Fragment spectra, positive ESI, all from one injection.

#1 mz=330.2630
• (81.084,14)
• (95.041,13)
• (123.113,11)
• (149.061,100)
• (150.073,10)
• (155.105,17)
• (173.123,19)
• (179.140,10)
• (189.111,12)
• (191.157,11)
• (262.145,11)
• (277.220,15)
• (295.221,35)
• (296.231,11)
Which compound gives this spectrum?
Best ion formula, uncertain: C18H36NO4+. A better scan would help confirm this. Retention 323 s.

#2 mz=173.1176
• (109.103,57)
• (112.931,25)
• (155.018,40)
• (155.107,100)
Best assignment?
C9H17O3+; most likely C9H16O3 as [M+H]+. No structure assigned. Estimated probability 0.89. Retention 323 s.
Fragment ions: 155.107 = C9H15O2+ (H2O lost); 109.103 = C8H13+ (CH2O2 + H2O lost)
Structure candidates for C9H16O3 [M+H]+, most likely first: FA 9:1+1O, O=CCCCCCCCC(=O)O (0.29); 5-tert-butyl-4-hydroxy-3-methyloxolan-2-one, CC1C(=O)OC(C(C)(C)C)C1O (0.07); none of these (0.64)

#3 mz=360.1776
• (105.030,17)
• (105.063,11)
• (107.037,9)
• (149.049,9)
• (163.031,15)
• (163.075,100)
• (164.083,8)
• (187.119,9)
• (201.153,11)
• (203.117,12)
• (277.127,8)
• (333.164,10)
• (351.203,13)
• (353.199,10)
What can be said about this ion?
C20H26NO5+; most likely C20H25NO5 as [M+H]+. No structure assigned. A better scan would help confirm this. Estimated probability 0.75. Retention 344 s.
Fragment ions: 163.075 = C10H11O2+ (C10H15NO3 lost)

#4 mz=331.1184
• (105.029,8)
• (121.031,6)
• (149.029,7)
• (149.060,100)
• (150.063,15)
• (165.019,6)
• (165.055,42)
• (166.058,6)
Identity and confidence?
C18H19O6+; most likely C18H18O6 as [M+H]+. No structure assigned. A better scan would help confirm this. Estimated probability 0.92. Retention 337 s.
Fragment ions: 165.055 = C9H9O3+ (C9H10O3 lost); 165.019 = C8H5O4+ (C10H14O2 lost); 149.060 = C9H9O2+ (C9H10O4 lost)
Structure candidates for C18H18O6 [M+H]+, most likely first: O=C(OCCOCCOC(=O)c1ccc(O)cc1)c1ccccc1 (in silico) (0.07); O=C(OCCOCCOC(=O)c1ccccc1O)c1ccccc1 (in silico) (0.04); none of these (0.89)

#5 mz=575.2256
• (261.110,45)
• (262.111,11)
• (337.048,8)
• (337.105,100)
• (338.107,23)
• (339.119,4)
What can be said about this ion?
Best ion formula, uncertain: C31H36NaO9+. Estimated probability 0.60. Retention 324 s.

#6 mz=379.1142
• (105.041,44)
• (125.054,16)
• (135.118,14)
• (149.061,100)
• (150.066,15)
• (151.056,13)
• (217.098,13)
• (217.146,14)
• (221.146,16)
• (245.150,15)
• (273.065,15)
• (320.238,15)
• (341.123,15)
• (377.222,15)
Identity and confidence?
Best ion formula, uncertain: C20H20NaO6+. This ion alone may not settle the call. Retention 324 s.

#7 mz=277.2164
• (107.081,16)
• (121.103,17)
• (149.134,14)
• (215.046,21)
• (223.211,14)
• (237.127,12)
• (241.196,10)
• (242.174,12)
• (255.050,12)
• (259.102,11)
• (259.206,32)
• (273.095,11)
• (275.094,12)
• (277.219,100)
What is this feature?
The ion is C18H29O2+. A better scan would help confirm this. Retention 323 s.

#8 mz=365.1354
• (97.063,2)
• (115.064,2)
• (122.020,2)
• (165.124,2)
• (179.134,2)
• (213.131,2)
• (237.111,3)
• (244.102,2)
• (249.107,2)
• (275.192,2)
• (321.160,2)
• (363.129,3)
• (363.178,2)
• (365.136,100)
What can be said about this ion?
The ion is C20H22NaO5+. This ion alone may not settle the call. Retention 324 s.

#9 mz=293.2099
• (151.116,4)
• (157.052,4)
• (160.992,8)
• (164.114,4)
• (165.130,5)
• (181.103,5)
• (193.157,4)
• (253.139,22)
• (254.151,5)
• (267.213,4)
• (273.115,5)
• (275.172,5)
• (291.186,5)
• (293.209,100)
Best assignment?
Best ion formula, uncertain: C18H29O3+. A better scan would help confirm this. Retention 341 s.

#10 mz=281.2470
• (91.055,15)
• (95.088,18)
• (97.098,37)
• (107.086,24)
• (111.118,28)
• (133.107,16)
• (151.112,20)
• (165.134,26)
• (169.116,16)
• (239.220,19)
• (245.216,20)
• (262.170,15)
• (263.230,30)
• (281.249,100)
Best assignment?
The ion is C18H33O2+. A better scan would help confirm this. Some main peaks are unassigned, so the spectrum may be mixed. Retention 336 s.

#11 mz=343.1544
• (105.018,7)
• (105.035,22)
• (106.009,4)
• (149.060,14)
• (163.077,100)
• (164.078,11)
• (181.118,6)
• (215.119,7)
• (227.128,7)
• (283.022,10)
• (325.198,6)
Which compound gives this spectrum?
[M+H]+ of C20H22O5; best candidate, uncertain: Di(propylene glycol) dibenzoate, CC(COCC(C)OC(=O)c1ccccc1)OC(=O)c1ccccc1. Estimated probability 0.55. Retention 324 s.
Fragment ions: 227.128 = C12H19O4+ (C8H4O lost); 163.077 = C10H11O2+ (C10H12O3 lost); 149.060 = C9H9O2+ (C11H14O3 lost); 105.035 = C7H5O+; 105.018 = C3H5O4+
Structure candidates for C20H22O5 [M+H]+, most likely first: Di(propylene glycol) dibenzoate, CC(COCC(C)OC(=O)c1ccccc1)OC(=O)c1ccccc1 (0.55); 3-(3-benzoyloxypropoxy)propyl benzoate, O=C(OCCCOCCCOC(=O)c1ccccc1)c1ccccc1 (0.07); 2-(2-benzoyloxypropoxy)propyl benzoate, CC(COC(=O)c1ccccc1)OCC(C)OC(=O)c1ccccc1 (0.07); none of these (0.31)

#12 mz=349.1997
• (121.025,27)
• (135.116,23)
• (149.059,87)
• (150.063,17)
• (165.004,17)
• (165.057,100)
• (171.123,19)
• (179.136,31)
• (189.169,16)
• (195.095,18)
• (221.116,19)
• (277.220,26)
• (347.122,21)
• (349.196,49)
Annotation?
Best ion formula, uncertain: C18H30NaO5+. This ion alone may not settle the call. Some main peaks are unassigned, so the spectrum may be mixed. Retention 336 s.

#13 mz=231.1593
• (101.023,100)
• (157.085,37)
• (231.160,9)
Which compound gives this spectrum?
[M+H]+ of C12H22O4, probably Dibutyl succinate, CCCCOC(=O)CCC(=O)OCCCC. Estimated probability 0.82. Retention 341 s.
Fragment ions: 231.160 = C12H23O4+ precursor; 157.085 = C8H13O3+ (C4H10O lost); 101.023 = C4H5O3+ (C8H18O lost)
Structure candidates for C12H22O4 [M+H]+, most likely first: Dibutyl succinate, CCCCOC(=O)CCC(=O)OCCCC (0.82); none of these (0.18)

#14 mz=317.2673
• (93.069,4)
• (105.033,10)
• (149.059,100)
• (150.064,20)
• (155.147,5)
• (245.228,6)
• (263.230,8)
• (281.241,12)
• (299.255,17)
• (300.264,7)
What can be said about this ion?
C18H37O4+; most likely C18H36O4 as [M+H]+. No structure assigned. Retention 336 s.

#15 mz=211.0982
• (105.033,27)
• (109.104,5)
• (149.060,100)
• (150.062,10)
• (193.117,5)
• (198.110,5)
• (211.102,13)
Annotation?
[M+H]+ of C11H14O4, probably 2-(2-Hydroxyethoxy)ethyl benzoate, O=C(OCCOCCO)c1ccccc1. A better scan would help confirm this. Estimated probability 0.72. Retention 337 s.
Fragment ions: 149.060 = C9H9O2+ (C2H6O2 lost); 105.033 = C7H5O+ benzoyl
Structure candidates for C11H14O4 [M+H]+, most likely first: 2-(2-Hydroxyethoxy)ethyl benzoate, O=C(OCCOCCO)c1ccccc1 (0.72); none of these (0.28)

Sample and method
Species: Homo sapiens
Mass spectrometer: maXis
Study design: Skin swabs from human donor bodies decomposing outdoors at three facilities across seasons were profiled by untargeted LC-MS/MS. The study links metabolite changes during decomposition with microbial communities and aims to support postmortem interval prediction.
Run details: treatment: decomposition of donor body outdoors; material: skin swab; clinical group: deceased; method: reverse phase C18, positive ESI, maXis II; extract: 80% methanol
Title: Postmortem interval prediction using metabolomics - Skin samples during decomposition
